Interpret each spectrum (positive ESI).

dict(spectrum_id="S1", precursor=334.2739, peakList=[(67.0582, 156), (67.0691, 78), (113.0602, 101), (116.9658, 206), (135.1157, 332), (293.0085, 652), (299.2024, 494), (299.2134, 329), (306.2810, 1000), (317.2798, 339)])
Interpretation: Tentative composition C21H36NO2+. RT 227 s.

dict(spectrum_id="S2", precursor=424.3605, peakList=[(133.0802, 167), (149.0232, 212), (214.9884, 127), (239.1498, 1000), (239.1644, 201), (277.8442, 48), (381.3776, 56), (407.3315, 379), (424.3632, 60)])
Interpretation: [M+NH4]+ of C22H46O6; probably Laureth-5, CCCCCCCCCCCCOCCOCCOCCOCCOCCO or a near isomer. RT 228 s.

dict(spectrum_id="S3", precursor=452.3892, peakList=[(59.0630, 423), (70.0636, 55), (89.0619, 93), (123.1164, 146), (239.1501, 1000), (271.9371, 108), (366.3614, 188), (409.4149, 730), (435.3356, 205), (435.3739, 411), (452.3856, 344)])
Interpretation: Ion formula C24H54NO6+; adduct and structure open. This scan alone may not settle the call. RT 228 s.

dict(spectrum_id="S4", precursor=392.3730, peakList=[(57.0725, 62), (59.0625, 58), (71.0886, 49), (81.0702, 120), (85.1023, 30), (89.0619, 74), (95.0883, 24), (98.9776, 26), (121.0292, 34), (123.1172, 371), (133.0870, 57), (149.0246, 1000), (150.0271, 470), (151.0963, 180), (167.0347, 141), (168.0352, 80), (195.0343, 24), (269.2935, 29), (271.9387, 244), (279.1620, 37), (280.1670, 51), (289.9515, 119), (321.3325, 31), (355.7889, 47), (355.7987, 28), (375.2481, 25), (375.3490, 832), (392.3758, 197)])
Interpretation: Likely formula C22H46O4 ([M+NH4]+, ion C22H50NO4+). RT 230 s.

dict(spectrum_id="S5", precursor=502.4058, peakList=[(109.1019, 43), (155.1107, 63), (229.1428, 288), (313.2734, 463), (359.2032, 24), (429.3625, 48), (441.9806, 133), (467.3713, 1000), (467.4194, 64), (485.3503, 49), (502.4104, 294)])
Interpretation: Tentative composition C28H56NO6+. RT 232 s.
Peaks:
- 502.4104 C28H56NO6+ precursor
- 467.3713 C28H51O5+ (H2O + NH3 lost)
- 313.2734 C19H37O3+ (C9H19NO3 lost)
- 229.1428 C12H21O4+
- 109.1019 C8H13+

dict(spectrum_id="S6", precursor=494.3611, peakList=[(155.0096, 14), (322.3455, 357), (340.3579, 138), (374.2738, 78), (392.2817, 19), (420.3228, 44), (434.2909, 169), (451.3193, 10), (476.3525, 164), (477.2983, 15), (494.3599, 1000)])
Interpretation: Probably LPE O-20:1, C25H52NO6P, as [M+H]+. Estimated probability 0.88. RT 234 s.
Peaks:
- 494.3599 C25H53NO6P+ precursor
- 476.3525 C25H51NO5P+ (H2O lost)
- 420.3228 C22H47NO4P+ (C3H6O2 lost)
- 340.3579 C22H46NO+ (C3H7O5P lost)
- 322.3455 C22H44N+ (C3H9O6P lost)

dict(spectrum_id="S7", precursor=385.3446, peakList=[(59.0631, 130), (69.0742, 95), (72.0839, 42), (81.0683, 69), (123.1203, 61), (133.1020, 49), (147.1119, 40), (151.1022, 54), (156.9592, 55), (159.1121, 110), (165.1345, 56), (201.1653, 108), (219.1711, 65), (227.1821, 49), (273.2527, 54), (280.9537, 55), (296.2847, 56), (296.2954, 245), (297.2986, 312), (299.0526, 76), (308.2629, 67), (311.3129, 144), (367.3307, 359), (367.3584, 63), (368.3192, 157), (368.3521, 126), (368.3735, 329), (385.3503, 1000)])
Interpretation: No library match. Formula: undetermined. Precursor loses NH3 to 368.3192. Fragments with one fitting formula: 147.1119 C6H15N2O2+, 133.1020 C10H13+. RT 235 s.

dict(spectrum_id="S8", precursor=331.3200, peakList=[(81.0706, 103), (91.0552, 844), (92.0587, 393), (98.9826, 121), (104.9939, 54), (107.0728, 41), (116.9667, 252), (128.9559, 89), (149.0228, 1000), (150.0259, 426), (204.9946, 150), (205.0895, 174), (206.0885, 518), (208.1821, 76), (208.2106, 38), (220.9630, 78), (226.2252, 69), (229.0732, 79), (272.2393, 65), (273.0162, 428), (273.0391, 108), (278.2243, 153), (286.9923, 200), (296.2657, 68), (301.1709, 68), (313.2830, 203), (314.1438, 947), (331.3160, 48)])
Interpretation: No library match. Formula: undetermined. Fragments with one fitting formula: 91.0552 C7H7+, 81.0706 C6H9+. RT 238 s.

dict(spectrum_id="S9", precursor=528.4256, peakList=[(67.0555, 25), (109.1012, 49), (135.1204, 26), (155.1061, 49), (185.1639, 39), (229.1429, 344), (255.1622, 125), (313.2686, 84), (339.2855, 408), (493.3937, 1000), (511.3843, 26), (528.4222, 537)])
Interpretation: Likely formula C30H54O6 ([M+NH4]+, ion C30H58NO6+). Estimated probability 0.94. RT 240 s.
Peaks:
- 528.4222 C30H58NO6+ precursor
- 493.3937 C30H53O5+ (H2O + NH3 lost)
- 229.1429 C12H21O4+
- 155.1061 C9H15O2+
- 109.1012 C8H13+

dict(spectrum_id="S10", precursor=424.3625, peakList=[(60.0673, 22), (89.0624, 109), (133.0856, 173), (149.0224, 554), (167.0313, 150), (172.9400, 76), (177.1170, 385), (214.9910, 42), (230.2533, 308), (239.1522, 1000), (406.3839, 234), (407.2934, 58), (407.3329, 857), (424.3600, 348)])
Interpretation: Tentative composition C22H50NO6+. This scan alone may not settle the call. RT 262 s.

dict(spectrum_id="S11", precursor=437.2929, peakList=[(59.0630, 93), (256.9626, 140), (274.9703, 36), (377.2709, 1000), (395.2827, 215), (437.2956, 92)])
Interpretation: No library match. Tentative formulas, best first: C22H45O6S+ (score 0.09, explains 61%). Precursor loses C2H2O to 395.2827. RT 264 s.

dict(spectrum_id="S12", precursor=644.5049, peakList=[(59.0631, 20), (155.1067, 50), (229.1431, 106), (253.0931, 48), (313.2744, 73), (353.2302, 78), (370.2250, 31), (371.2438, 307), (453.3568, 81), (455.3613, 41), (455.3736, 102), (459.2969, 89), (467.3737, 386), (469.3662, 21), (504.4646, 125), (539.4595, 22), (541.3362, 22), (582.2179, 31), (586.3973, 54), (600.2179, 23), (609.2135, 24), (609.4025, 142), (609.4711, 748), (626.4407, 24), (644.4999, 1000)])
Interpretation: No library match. Tentative formulas, best first: C36H70NO8+ (score 0.36, explains 77%). Precursor loses H2O + NH3 to 609.4711. RT 268 s.

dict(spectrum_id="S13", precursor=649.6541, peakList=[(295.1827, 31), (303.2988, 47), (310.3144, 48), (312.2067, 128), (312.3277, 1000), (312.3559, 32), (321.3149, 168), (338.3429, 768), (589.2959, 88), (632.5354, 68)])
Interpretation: Tentative composition C42H85N2O2+. Estimated probability 0.62. RT 272 s.
Peaks:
- 338.3429 C22H44NO+
- 321.3149 C22H41O+
- 312.3277 C20H42NO+
- 303.2988 C17H39N2O2+

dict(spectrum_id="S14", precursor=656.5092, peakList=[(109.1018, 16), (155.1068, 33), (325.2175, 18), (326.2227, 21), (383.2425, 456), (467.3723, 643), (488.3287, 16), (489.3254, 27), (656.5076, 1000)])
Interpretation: Tentative composition C37H70NO8+. RT 286 s.
Peaks:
- 656.5076 C37H70NO8+ precursor
- 467.3723 C28H51O5+ (C9H19NO3 lost)
- 383.2425 C21H35O6+
- 155.1068 C9H15O2+

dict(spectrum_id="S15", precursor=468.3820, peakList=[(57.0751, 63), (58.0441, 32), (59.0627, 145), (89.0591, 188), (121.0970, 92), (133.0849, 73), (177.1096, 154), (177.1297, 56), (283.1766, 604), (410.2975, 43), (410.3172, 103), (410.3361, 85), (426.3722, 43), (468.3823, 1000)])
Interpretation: Tentative composition C31H50NO2+. RT 290 s.

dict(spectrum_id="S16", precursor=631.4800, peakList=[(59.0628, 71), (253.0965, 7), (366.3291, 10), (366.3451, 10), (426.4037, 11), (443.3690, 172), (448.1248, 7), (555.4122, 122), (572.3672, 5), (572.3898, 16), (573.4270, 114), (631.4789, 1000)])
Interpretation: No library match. Tentative formulas, best first: C41H63N2O3+ (score 0.14, explains 68%). RT 301 s.

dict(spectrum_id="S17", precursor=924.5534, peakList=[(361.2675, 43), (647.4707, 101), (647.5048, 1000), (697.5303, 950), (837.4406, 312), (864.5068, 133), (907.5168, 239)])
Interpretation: Tentative composition C49H83NO13P+. Estimated probability 0.81. RT 302 s.
Peaks:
- 864.5068 C46H75NO12P+ (C3H8O lost)

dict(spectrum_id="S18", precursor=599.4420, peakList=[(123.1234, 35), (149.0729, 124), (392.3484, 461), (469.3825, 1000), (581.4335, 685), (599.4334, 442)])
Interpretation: Likely formula C33H62N2O5S ([M+H]+, ion C33H63N2O5S+). Estimated probability 0.73. RT 305 s.
Peaks:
- 581.4335 C33H61N2O4S+ (H2O lost)
Structure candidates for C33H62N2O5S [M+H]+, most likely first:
- CCCCCCCCC=CCCCCCCCCCCCC(=O)SCCNC(=O)CCNC(=O)C(O)C(C)(C)CO (in silico), p=12%
- CCCCCCCCC=CCCCCCCCCCCCC(=O)N(CCC(=O)NCCS)C(=O)C(O)C(C)(C)CO (in silico), p=3%
- none of these, p=85%

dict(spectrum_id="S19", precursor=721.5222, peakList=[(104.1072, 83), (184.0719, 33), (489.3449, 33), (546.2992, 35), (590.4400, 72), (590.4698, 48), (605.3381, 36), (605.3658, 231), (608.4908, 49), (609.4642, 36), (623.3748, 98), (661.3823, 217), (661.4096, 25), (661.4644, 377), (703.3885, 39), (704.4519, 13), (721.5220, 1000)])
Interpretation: Tentative composition C39H75N2NaO6P+. This ion alone may not settle the call. RT 306 s.

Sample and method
Source: Mus musculus
Method: positive ion mode
Health: diabetic
Material: Sciatic Nerve
Genotype: db/db diabetic
Data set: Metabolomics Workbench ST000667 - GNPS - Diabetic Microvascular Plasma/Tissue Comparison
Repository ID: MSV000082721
